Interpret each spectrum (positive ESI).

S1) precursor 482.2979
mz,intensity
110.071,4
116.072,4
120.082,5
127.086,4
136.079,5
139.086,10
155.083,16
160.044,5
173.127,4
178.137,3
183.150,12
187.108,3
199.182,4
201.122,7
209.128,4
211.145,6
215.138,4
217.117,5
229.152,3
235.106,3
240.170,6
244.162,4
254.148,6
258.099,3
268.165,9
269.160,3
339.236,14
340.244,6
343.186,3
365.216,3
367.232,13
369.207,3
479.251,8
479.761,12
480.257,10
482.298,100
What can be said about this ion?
Ion C23H40N5O6+, likely [M+H]+ of C23H39N5O6; structure open. Class: Polypeptides. A better scan would help confirm this. Retention 2.5 min.
Peaks: 110.071 = C5H8N3+; 116.072 = C5H10NO2+; 120.082 = C8H10N+; 127.086 = C6H11N2O+; 139.086 = C7H11N2O+; 155.083 = C7H11N2O2+; 183.150 = C10H19N2O+; 187.108 = C8H15N2O3+; 199.182 = C11H23N2O+; 209.128 = C11H17N2O2+; 211.145 = C11H19N2O2+; 215.138 = C10H19N2O3+; 217.117 = C9H17N2O4+; 240.170 = C12H22N3O2+; 268.165 = C13H22N3O3+; 269.160 = C12H21N4O3+; 340.244 = C14H34N3O6+; 343.186 = C16H27N2O6+; 365.216 = C18H29N4O4+; 367.232 = C18H31N4O4+; 482.298 = precursor

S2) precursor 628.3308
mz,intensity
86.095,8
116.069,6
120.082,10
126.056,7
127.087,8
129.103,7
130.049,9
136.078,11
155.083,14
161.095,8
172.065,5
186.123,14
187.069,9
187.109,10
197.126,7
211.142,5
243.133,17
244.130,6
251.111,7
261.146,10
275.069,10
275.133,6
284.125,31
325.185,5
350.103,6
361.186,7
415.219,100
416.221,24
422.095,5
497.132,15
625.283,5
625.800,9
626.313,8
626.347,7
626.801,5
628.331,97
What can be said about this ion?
Ion C27H46N7O10+, likely [M+H]+ of C27H45N7O10; structure open. A better scan would help confirm this. Retention 2.5 min.
Peaks: 86.095 = C5H12N+; 120.082 = C8H10N+; 126.056 = C6H8NO2+; 127.087 = C6H11N2O+; 129.103 = C6H13N2O+; 186.123 = C8H16N3O2+; 187.109 = C8H15N2O3+; 197.126 = C5H17N4O4+; 350.103 = C9H16N7O8+; 628.331 = precursor

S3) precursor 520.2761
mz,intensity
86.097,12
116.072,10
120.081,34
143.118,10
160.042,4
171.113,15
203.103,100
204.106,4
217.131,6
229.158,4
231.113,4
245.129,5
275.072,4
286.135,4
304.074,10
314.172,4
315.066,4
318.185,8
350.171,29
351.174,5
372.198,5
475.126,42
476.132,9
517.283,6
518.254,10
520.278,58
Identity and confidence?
Ion C25H38N5O7+, likely [M+H]+ of C25H37N5O7; structure open. Class: Polypeptides. A better scan would help confirm this. Retention 2.6 min.
Peaks: 86.097 = C5H12N+; 116.072 = C5H10NO2+; 120.081 = C8H10N+; 143.118 = C7H15N2O+; 171.113 = C8H15N2O2+; 203.103 = C8H15N2O4+; 229.158 = C16H21O+; 231.113 = C13H15N2O2+; 245.129 = C14H17N2O2+; 275.072 = C18H11O3+; 372.198 = C18H30NO7+; 520.278 = precursor

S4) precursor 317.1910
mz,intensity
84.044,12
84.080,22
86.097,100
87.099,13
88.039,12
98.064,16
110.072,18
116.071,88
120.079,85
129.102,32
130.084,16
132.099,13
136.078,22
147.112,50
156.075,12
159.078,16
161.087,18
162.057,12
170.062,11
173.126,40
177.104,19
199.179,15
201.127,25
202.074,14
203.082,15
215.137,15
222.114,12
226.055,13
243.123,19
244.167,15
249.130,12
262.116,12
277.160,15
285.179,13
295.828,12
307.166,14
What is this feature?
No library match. No formula scored well. Neutral losses: C5H8 to 249.130. Fragments with one fitting formula: 147.112 C6H15N2O2+, 116.071 C5H10NO2+, 88.039 C3H6NO2+, 86.097 C5H12N+, 84.080 C5H10N+. Commonly read as 86.097 (leucine or isoleucine immonium), 84.080 (lysine or pipecolate immonium), though other structures fit. Retention 2.5 min.

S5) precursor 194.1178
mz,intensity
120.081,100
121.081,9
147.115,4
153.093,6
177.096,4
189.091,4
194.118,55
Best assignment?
Ion C11H16NO2+, likely [M+H]+ of C11H15NO2; structure open. A better scan would help confirm this. Retention 2.5 min.
Peaks: 120.081 = C8H10N+; 194.118 = precursor

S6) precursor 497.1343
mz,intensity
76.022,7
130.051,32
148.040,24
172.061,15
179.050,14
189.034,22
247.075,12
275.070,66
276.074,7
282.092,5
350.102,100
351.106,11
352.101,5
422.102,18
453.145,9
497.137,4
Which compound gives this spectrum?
Ion C20H25N4O9S+, likely [M+H]+ of C20H24N4O9S; structure open. Class: Carboxylic acids and derivatives. Retention 2.5 min.
Peaks: 76.022 = C2H6NS+; 130.051 = C5H8NO3+; 148.040 = C8H6NO2+; 172.061 = C7H10NO4+; 352.101 = C16H18NO8+; 422.102 = C18H20N3O7S+; 453.145 = C19H25N4O7S+; 497.137 = precursor

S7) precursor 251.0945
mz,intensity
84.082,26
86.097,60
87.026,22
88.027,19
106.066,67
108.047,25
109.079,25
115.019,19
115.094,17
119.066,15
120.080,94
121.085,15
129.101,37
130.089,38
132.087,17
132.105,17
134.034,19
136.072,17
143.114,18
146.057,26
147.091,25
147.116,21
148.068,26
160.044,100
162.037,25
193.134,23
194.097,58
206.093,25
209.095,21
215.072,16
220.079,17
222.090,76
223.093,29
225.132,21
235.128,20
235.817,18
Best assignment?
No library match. Formula candidates: C12H16N2O2P+ (score 0.25, explains 59%). Neutral losses: 2 H2O to 215.072. Fragments with one fitting formula: 106.066 C7H8N+, 86.097 C5H12N+, 84.082 C5H10N+. Commonly read as 86.097 (leucine or isoleucine immonium), 84.082 (lysine or pipecolate immonium), though other structures fit. Retention 2.5 min.

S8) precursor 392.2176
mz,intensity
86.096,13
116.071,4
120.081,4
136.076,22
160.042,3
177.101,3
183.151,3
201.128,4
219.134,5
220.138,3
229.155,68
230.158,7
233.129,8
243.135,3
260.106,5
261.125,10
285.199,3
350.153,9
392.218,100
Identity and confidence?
[M+H]+ of C20H29N3O5; a weak lead is Tyr-Pro-Ile, CCC(C)C(NC(=O)C1CCCN1C(=O)C(N)Cc1ccc(O)cc1)C(=O)O or something close to it. Retention 2.5 min.
Peaks: 86.096 = C5H12N+; 116.071 = C5H10NO2+; 120.081 = C8H10N+; 136.076 = C8H10NO+; 177.101 = C10H13N2O+; 183.151 = C10H19N2O+; 201.128 = C14H17O+; 219.134 = C9H19N2O4+; 229.155 = C11H21N2O3+; 233.129 = C13H17N2O2+; 243.135 = C11H19N2O4+; 285.199 = C18H25N2O+; 392.218 = precursor
Possible structures for C20H29N3O5 [M+H]+ (probability): Tyr-Pro-Ile, CCC(C)C(NC(=O)C1CCCN1C(=O)C(N)Cc1ccc(O)cc1)C(=O)O: 7%; Tyr-Pro-Leu, CC(C)CC(NC(=O)C1CCCN1C(=O)C(N)Cc1ccc(O)cc1)C(=O)O: 4%; none of these: 89%

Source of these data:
Sample origin: Mus musculus
Instrument: maXis
This injection: material: feces; health: NASH, obesity, HCC,CD8KO, ABX; genotype: Cd8a knockout; strain: C57Bl/6; time: 11 months; antibiotics: ampicillin, vancomycin, neomycin, metronidazole; extract: ethanol-water (9:1); method: reverse phase C18, ESI positive, maXis Impact HD; treatment: high-fat diet
Project: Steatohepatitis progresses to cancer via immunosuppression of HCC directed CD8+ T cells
